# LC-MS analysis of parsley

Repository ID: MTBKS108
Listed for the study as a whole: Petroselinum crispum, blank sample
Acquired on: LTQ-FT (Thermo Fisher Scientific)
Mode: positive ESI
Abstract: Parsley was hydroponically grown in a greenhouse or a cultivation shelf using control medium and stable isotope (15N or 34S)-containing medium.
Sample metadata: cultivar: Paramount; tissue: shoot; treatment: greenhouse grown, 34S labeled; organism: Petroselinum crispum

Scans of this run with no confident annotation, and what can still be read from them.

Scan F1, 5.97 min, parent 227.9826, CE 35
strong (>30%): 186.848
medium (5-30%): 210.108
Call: Likely inorganic or metal-containing ion. A better scan would help confirm this. Estimated probability 0.78.

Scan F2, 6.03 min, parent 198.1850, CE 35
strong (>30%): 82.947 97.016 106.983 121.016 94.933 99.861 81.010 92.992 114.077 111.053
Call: Tentative composition C12H24NO+. Some main peaks are unassigned, so the spectrum may be mixed.

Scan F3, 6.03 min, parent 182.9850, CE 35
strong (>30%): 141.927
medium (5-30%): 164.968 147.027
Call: Likely inorganic or metal-containing ion. Estimated probability 0.65. The spectrum may be mixed.

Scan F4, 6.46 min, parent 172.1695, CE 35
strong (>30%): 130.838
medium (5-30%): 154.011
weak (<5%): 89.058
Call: Tentative composition C10H22NO+. Some main peaks are unassigned, so the spectrum may be mixed.

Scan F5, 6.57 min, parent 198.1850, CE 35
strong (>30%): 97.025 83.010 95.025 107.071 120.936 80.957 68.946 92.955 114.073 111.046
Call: Tentative composition C12H24NO+. Some main peaks are unassigned, so the spectrum may be mixed.

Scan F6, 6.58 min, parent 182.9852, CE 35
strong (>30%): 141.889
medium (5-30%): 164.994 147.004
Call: Likely inorganic or metal-containing ion. A better scan would help confirm this. Estimated probability 0.78. The spectrum may be mixed.

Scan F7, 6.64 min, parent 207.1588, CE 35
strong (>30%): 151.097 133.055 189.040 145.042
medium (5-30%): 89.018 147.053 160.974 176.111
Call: Tentative composition C10H23O4+. Some main peaks are unassigned, so the spectrum may be mixed.

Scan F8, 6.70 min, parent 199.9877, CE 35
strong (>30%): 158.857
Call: Likely inorganic or metal-containing ion. Estimated probability 0.65.

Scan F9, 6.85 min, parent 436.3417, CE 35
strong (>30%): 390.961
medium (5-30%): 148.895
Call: Tentative composition C26H46NO4+. Some main peaks are unassigned, so the spectrum may be mixed.

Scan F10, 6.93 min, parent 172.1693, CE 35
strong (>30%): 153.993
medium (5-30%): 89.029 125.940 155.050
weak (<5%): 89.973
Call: Tentative composition C10H22NO+. Some main peaks are unassigned, so the spectrum may be mixed.

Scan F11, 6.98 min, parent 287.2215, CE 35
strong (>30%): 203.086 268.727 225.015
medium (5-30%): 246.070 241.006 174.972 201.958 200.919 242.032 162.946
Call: Tentative composition C16H31O4+. Some main peaks are unassigned, so the spectrum may be mixed.

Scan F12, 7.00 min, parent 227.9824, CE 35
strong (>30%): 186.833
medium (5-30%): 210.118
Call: Likely inorganic or metal-containing ion. A better scan would help confirm this. Estimated probability 0.78.

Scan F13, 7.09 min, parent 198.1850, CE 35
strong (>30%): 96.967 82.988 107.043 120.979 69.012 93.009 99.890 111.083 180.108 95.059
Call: Tentative composition C12H24NO+. Some main peaks are unassigned, so the spectrum may be mixed.

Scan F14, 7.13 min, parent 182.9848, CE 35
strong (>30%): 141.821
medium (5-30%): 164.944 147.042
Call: Likely inorganic or metal-containing ion. Estimated probability 0.65. The spectrum may be mixed.

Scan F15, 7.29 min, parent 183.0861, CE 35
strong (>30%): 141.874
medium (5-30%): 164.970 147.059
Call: Tentative composition C6H15O6+. Some main peaks are unassigned, so the spectrum may be mixed.

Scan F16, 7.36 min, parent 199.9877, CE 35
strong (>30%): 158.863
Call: Likely inorganic or metal-containing ion. A better scan would help confirm this. Estimated probability 0.78.

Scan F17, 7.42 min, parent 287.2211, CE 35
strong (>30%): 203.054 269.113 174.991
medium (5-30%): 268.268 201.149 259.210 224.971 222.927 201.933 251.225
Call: Tentative composition C16H31O4+. Some main peaks are unassigned, so the spectrum may be mixed.

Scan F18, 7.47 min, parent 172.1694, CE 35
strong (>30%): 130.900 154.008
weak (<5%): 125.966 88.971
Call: Tentative composition C10H22NO+. A better scan would help confirm this. Some main peaks are unassigned, so the spectrum may be mixed.

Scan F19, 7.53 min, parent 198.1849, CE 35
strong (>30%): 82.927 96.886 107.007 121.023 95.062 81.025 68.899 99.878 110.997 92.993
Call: Tentative composition C12H24NO+. Some main peaks are unassigned, so the spectrum may be mixed.

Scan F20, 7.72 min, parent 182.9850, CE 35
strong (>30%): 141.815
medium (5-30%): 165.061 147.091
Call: Likely inorganic or metal-containing ion. A better scan would help confirm this. Estimated probability 0.78. The spectrum may be mixed.

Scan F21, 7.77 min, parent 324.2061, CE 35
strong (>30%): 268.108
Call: Tentative composition C20H26N3O+. A better scan would help confirm this. Some main peaks are unassigned, so the spectrum may be mixed.

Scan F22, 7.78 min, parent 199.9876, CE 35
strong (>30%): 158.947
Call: Likely inorganic or metal-containing ion. A better scan would help confirm this. Estimated probability 0.78.

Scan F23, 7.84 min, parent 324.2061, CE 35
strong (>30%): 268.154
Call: Tentative composition C20H26N3O+. A better scan would help confirm this. Some main peaks are unassigned, so the spectrum may be mixed.

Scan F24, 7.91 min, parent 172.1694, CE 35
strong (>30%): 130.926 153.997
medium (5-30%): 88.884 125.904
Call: Tentative composition C10H22NO+. A better scan would help confirm this. Some main peaks are unassigned, so the spectrum may be mixed.

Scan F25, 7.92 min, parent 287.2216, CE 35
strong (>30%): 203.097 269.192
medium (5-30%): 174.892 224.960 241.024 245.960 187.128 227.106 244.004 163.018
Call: Tentative composition C16H31O4+. Some main peaks are unassigned, so the spectrum may be mixed.

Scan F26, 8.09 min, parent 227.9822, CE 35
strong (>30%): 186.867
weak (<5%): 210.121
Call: Likely inorganic or metal-containing ion. A better scan would help confirm this. Estimated probability 0.78.

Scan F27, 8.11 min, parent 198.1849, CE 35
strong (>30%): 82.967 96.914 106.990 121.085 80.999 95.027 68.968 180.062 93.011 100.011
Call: Tentative composition C12H24NO+. Some main peaks are unassigned, so the spectrum may be mixed.

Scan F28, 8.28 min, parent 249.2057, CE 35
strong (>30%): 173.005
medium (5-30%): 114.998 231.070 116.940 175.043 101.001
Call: Likely inorganic or metal-containing ion. A better scan would help confirm this. Estimated probability 0.78.

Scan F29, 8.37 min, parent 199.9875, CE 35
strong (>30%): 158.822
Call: Likely inorganic or metal-containing ion. A better scan would help confirm this. Estimated probability 0.78.

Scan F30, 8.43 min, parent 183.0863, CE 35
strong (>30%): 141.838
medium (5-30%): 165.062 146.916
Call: Tentative composition C6H15O6+. Some main peaks are unassigned, so the spectrum may be mixed.

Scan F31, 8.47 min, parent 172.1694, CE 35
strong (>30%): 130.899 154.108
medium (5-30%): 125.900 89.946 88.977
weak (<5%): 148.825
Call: Tentative composition C10H22NO+. Some main peaks are unassigned, so the spectrum may be mixed.

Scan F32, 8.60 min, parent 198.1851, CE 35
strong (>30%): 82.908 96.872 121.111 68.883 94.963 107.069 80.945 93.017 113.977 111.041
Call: Tentative composition C12H24NO+. A better scan would help confirm this. Some main peaks are unassigned, so the spectrum may be mixed.

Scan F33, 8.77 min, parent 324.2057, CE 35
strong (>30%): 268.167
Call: Tentative composition C20H26N3O+. A better scan would help confirm this.

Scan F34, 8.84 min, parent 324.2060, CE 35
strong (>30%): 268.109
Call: Tentative composition C20H26N3O+. A better scan would help confirm this. Some main peaks are unassigned, so the spectrum may be mixed.
